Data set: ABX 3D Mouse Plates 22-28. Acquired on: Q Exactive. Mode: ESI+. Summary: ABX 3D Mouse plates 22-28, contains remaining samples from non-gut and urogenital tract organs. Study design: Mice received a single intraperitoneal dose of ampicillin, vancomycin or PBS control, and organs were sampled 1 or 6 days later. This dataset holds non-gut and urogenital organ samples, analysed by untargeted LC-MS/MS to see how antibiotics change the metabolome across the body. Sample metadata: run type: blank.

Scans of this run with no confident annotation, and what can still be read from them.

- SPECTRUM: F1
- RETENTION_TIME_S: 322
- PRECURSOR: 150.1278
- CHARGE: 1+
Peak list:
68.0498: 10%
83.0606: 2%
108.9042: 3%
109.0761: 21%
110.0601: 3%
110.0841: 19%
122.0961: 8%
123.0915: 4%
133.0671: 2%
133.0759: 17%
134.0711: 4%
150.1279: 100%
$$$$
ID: Ion formula C10H16N+; adduct and structure open.

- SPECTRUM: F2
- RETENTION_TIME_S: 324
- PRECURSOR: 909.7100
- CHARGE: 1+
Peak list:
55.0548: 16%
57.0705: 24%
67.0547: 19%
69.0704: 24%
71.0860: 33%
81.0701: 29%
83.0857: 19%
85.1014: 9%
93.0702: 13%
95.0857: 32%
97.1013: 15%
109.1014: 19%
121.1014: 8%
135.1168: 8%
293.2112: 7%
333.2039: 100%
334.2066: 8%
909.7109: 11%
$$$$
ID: Ion C55H98NaO8+, likely [M+Na]+ of C55H98O8; structure open. Class: Glycerolipids. (p = 0.90).
Annotated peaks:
  55.0548 C4H7+
  57.0705 C4H9+
  67.0547 C5H7+
  69.0704 C5H9+
  71.0860 C5H11+
  81.0701 C6H9+
  83.0857 C6H11+
  85.1014 C6H13+
  93.0702 C7H9+
  95.0857 C7H11+
  97.1013 C7H13+
  109.1014 C8H13+
  121.1014 C9H13+
  135.1168 C10H15+
  293.2112 C18H29O3+
  333.2039 C18H30NaO4+
  909.7109 precursor

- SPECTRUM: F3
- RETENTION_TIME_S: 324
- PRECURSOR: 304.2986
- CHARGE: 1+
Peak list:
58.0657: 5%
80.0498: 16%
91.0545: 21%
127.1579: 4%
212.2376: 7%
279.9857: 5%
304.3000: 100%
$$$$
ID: [M]+ of C21H38N; a weak lead is Benzododecinium, CCCCCCCCCCCC[N+](C)(C)Cc1ccccc1 or something close to it. (p = 0.68).
Ranked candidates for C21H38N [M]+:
  Benzododecinium, CCCCCCCCCCCC[N+](C)(C)Cc1ccccc1, p=68%
  Cetylpyridinium, CCCCCCCCCCCCCCCC[n+]1ccccc1, p=6%
  not listed, p=26%
Annotated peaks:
  58.0657 C3H8N+
  80.0498 C5H6N+
  91.0545 C7H7+
  212.2376 C14H30N+ (loss of C7H8)
  304.3000 precursor

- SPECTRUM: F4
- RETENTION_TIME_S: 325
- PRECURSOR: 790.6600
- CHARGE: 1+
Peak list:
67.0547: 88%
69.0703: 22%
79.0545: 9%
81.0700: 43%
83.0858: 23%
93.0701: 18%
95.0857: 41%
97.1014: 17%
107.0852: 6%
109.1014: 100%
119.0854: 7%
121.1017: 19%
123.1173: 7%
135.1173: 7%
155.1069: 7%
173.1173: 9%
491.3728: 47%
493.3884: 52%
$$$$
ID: Ion C48H88NO7+, likely [M+NH4]+ of C48H84O7; structure open. Class: Glycerolipids. (p = 0.94).
Annotated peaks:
  67.0547 C5H7+
  69.0703 C5H9+
  79.0545 C6H7+
  81.0700 C6H9+
  83.0858 C6H11+
  93.0701 C7H9+
  95.0857 C7H11+
  97.1014 C7H13+
  107.0852 C8H11+
  109.1014 C8H13+
  119.0854 C9H11+
  121.1017 C9H13+
  123.1173 C9H15+
  135.1173 C10H15+
  155.1069 C9H15O2+
  173.1173 C9H17O3+
  491.3728 C30H51O5+
  493.3884 C30H53O5+

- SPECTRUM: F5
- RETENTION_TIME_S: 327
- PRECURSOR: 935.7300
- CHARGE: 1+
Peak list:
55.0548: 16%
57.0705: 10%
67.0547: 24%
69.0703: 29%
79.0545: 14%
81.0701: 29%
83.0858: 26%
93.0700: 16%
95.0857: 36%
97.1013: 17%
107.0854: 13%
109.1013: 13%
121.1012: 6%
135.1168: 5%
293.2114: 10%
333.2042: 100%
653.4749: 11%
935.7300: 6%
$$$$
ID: Ion C57H100NaO8+, likely [M+Na]+ of C57H100O8; structure open. Class: Glycerolipids. (p = 0.96).
Annotated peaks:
  55.0548 C4H7+
  57.0705 C4H9+
  67.0547 C5H7+
  69.0703 C5H9+
  79.0545 C6H7+
  81.0701 C6H9+
  83.0858 C6H11+
  93.0700 C7H9+
  95.0857 C7H11+
  97.1013 C7H13+
  107.0854 C8H11+
  109.1013 C8H13+
  121.1012 C9H13+
  135.1168 C10H15+
  293.2114 C18H29O3+
  333.2042 C18H30NaO4+
  653.4749 C39H66NaO6+
  935.7300 precursor

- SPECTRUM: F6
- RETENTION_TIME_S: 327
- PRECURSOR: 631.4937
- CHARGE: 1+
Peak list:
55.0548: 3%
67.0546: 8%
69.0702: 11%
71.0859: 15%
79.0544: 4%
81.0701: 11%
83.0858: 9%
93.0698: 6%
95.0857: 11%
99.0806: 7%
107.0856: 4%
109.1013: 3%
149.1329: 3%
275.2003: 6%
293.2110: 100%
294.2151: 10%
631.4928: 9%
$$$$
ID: Formula candidates: C39H67O6+, score 0.86. Top candidate: [M+H]+ of C39H66O6. If C39H67O6+: main product ions: 293.2110 C18H29O3+, 275.2003 C18H27O2+, 99.0806 C6H11O+, 95.0857 C7H11+, 93.0698 C7H9+, 83.0858 C6H11+, 81.0701 C6H9+, 71.0859 C5H11+, 69.0702 C5H9+, 67.0546 C5H7+.

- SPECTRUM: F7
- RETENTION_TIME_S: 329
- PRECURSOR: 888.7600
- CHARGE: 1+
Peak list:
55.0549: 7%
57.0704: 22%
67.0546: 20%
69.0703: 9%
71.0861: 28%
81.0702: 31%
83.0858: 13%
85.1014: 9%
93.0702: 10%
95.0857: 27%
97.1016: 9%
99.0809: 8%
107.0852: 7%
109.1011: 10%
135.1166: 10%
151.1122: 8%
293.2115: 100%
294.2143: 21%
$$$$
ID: Fragments with one fitting formula: 151.1122 C10H15O+, 135.1166 C10H15+, 109.1011 C8H13+, 107.0852 C8H11+, 99.0809 C6H11O+, 97.1016 C7H13+, 95.0857 C7H11+, 93.0702 C7H9+, 85.1014 C6H13+, 83.0858 C6H11+, 81.0702 C6H9+, 71.0861 C5H11+, 69.0703 C5H9+, 67.0546 C5H7+, 57.0704 C4H9+, 55.0549 C4H7+.

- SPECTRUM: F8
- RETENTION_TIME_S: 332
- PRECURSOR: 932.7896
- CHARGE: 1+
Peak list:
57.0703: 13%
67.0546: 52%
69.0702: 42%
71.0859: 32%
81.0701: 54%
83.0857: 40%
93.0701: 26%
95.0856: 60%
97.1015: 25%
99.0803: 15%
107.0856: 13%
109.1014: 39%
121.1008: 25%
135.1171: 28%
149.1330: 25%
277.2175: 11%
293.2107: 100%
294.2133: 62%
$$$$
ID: Ion formula probably C57H106NO8+. (p = 0.78).
Annotated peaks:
  57.0703 C4H9+
  67.0546 C5H7+
  69.0702 C5H9+
  71.0859 C5H11+
  81.0701 C6H9+
  83.0857 C6H11+
  93.0701 C7H9+
  95.0856 C7H11+
  97.1015 C7H13+
  99.0803 C6H11O+
  107.0856 C8H11+
  109.1014 C8H13+
  121.1008 C9H13+
  135.1171 C10H15+
  149.1330 C11H17+
  277.2175 C18H29O2+
  293.2107 C18H29O3+

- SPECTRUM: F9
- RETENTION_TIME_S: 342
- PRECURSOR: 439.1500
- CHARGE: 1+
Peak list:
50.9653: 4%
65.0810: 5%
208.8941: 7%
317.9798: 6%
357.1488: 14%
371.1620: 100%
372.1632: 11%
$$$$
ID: Formula candidates: C26H24NaO5+, score 0.09.

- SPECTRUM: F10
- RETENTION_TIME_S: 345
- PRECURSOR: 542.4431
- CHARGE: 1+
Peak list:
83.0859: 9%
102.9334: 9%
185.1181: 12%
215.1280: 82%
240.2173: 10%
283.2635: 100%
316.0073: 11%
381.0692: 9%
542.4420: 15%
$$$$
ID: Fragments with one fitting formula: 83.0859 C6H11+. Formula candidates: C31H60NO6+, score 0.48.

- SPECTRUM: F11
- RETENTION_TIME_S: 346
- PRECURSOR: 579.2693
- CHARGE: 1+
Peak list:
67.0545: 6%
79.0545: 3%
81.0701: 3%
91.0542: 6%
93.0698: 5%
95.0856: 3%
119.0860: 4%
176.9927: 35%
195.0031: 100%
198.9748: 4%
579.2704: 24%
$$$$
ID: Probably LPG 22:6, C28H45O9P, as [M+Na]+. (p = 0.73).
Annotated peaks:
  67.0545 C5H7+
  91.0542 C7H7+
  93.0698 C7H9+
  176.9927 C3H7NaO5P+
  195.0031 C3H9NaO6P+
  579.2704 precursor

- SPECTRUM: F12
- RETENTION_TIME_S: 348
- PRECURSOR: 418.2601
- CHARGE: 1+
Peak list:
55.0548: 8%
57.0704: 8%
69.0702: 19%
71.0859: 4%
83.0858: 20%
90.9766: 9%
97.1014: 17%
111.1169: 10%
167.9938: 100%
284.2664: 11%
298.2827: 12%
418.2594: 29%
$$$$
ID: Fragments with one fitting formula: 111.1169 C8H15+, 97.1014 C7H13+, 83.0858 C6H11+, 69.0702 C5H9+, 57.0704 C4H9+, 55.0548 C4H7+.

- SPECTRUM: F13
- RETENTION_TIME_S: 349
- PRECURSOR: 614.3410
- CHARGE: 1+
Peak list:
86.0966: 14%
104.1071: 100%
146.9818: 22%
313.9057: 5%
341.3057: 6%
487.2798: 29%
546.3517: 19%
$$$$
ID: Fragments with one fitting formula: 104.1071 C5H14NO+, 86.0966 C5H12N+. Commonly read as 104.1071 (choline), though other structures fit.

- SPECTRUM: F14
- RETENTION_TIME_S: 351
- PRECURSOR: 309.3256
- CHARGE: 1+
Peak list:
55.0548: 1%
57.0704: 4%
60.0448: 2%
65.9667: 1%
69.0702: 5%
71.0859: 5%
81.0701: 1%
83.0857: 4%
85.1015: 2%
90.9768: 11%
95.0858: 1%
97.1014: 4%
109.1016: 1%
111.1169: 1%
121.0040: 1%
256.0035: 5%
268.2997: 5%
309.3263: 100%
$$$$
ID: Fragments with one fitting formula: 111.1169 C8H15+, 109.1016 C8H13+, 97.1014 C7H13+, 95.0858 C7H11+, 85.1015 C6H13+, 83.0857 C6H11+, 81.0701 C6H9+, 71.0859 C5H11+, 69.0702 C5H9+, 60.0448 C2H6NO+, 57.0704 C4H9+, 55.0548 C4H7+.

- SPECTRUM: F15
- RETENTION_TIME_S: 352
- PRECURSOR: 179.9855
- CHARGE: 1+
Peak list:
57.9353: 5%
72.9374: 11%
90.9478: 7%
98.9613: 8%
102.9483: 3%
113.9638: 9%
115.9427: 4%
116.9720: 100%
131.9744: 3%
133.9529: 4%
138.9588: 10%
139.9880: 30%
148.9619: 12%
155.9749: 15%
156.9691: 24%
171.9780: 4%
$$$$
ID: Reads as iron adduct ion (FeC5H6N3O+). (p = 0.97)

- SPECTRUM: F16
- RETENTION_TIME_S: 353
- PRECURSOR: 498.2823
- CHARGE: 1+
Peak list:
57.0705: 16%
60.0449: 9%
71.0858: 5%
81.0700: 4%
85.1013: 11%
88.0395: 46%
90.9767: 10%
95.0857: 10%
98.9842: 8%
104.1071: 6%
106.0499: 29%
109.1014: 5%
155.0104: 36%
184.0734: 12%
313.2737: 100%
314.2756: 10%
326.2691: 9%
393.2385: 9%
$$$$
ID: Tentatively the lipid LPS 16:0 (C22H44NO9P, [M+H]+). (p = 0.60).
Annotated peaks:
  57.0705 C4H9+
  60.0449 C2H6NO+
  71.0858 C5H11+
  81.0700 C6H9+
  85.1013 C6H13+
  88.0395 C3H6NO2+
  95.0857 C7H11+
  98.9842 H4O4P+
  104.1071 C5H14NO+
  106.0499 C3H8NO3+
  109.1014 C8H13+
  155.0104 C3H8O5P+
  184.0734 C5H15NO4P+
  313.2737 C19H37O3+
  326.2691 C19H36NO3+

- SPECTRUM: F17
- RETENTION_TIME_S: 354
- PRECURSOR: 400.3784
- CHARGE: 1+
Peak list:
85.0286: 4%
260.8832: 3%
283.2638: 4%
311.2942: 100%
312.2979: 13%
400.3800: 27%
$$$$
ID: [M]+ of C24H50NO3; a weak lead is 2-hydroxyethyl-dimethyl-(2-octadecanoyloxyethyl)azanium, CCCCCCCCCCCCCCCCCC(=O)OCC[N+](C)(C)CCO or something close to it. (p = 0.58).
Ranked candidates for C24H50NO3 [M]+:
  2-hydroxyethyl-dimethyl-(2-octadecanoyloxyethyl)azanium, CCCCCCCCCCCCCCCCCC(=O)OCC[N+](C)(C)CCO, p=58%
  not listed, p=42%
Annotated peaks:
  85.0286 C4H5O2+
  311.2942 C20H39O2+ (loss of C4H11NO)
  400.3800 precursor

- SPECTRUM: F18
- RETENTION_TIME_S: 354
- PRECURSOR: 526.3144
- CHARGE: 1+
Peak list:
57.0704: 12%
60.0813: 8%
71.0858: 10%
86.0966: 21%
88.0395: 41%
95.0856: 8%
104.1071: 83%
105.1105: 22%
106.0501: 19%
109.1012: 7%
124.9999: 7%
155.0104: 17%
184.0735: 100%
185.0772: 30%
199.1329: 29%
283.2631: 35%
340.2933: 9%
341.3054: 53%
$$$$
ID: Tentatively the lipid LPS 18:0 (C24H48NO9P, [M+H]+). (p = 0.53).
Annotated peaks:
  57.0704 C4H9+
  60.0813 C3H10N+
  71.0858 C5H11+
  86.0966 C5H12N+
  88.0395 C3H6NO2+
  95.0856 C7H11+
  104.1071 C5H14NO+
  106.0501 C3H8NO3+
  109.1012 C8H13+
  124.9999 C2H6O4P+
  155.0104 C3H8O5P+
  184.0735 C5H15NO4P+
  199.1329 C11H19O3+
  283.2631 C18H35O2+
  341.3054 C21H41O3+

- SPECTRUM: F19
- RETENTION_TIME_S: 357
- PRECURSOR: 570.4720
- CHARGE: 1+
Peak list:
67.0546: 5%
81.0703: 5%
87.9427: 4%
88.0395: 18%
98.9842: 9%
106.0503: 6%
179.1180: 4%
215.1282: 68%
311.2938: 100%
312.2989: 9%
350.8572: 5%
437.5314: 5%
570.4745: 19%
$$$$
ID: Formula candidates: C33H64NO6+, score 0.67. If C33H64NO6+: fragment formulas: 311.2938 C20H39O2+, 215.1282 C11H19O4+, 81.0703 C6H9+, 67.0546 C5H7+.

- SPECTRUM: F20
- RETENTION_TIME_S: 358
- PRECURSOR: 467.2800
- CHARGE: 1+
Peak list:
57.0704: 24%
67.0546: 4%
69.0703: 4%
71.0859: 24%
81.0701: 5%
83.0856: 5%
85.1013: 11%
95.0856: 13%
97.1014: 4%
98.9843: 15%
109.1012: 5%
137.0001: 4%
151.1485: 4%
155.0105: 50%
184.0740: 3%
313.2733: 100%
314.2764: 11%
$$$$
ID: Ion formula probably C22H44O8P+. Class: Glycerophospholipids. (p = 0.68).
Annotated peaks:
  57.0704 C4H9+
  69.0703 C5H9+
  71.0859 C5H11+
  81.0701 C6H9+
  83.0856 C6H11+
  85.1013 C6H13+
  95.0856 C7H11+
  97.1014 C7H13+
  98.9843 H4O4P+
  109.1012 C8H13+
  137.0001 C3H6O4P+
  155.0105 C3H8O5P+
  313.2733 C19H37O3+

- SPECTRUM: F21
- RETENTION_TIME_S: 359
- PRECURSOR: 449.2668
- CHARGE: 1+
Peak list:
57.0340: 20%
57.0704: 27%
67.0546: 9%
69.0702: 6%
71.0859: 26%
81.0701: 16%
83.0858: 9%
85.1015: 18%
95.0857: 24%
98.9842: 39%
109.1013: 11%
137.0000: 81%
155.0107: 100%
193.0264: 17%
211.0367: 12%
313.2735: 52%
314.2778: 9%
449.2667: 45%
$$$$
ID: Fragments with one fitting formula: 109.1013 C8H13+, 95.0857 C7H11+, 85.1015 C6H13+, 83.0858 C6H11+, 81.0701 C6H9+, 71.0859 C5H11+, 69.0702 C5H9+, 67.0546 C5H7+, 57.0704 C4H9+, 57.0340 C3H5O+. Formula candidates: C22H42O7P+, score 0.37.

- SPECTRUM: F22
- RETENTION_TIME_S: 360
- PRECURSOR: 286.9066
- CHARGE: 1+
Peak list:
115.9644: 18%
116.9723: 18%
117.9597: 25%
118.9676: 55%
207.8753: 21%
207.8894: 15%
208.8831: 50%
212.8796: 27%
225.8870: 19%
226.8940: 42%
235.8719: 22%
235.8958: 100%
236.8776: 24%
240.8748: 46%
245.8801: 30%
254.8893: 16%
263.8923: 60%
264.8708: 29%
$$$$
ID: Reads as inorganic or metal-containing ion. (p = 0.80)

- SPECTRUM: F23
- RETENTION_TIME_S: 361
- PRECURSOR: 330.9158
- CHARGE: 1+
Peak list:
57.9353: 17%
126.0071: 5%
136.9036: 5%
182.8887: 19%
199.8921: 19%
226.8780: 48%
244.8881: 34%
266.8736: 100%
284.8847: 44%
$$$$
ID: Reads as inorganic or metal-containing ion. (p = 0.80)

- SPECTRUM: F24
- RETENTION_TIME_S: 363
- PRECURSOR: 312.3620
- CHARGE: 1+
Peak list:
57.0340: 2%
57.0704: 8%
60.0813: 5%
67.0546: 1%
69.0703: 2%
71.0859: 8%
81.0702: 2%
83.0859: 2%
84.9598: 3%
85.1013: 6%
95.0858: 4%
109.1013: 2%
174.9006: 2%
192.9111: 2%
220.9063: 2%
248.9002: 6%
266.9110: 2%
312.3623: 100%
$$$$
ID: Ion formula probably C21H46N+. (p = 0.76).
Annotated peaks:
  57.0704 C4H9+
  60.0813 C3H10N+
  69.0703 C5H9+
  71.0859 C5H11+
  83.0859 C6H11+
  85.1013 C6H13+
  312.3623 precursor

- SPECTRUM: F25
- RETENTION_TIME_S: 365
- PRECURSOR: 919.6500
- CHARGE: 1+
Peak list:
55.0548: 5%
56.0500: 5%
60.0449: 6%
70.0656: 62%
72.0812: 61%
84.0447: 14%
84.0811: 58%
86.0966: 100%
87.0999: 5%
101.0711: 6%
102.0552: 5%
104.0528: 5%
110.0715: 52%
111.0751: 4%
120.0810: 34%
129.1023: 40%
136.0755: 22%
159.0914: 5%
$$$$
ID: Fragments with one fitting formula: 129.1023 C6H13N2O+, 120.0810 C8H10N+, 110.0715 C5H8N3+, 101.0711 C4H9N2O+, 86.0966 C5H12N+, 84.0811 C5H10N+, 84.0447 C4H6NO+, 72.0812 C4H10N+, 70.0656 C4H8N+, 60.0449 C2H6NO+, 56.0500 C3H6N+, 55.0548 C4H7+. Commonly read as 120.0810 (phenylalanine immonium), 110.0715 (histidine immonium), 86.0966 (leucine or isoleucine immonium), though other structures fit.
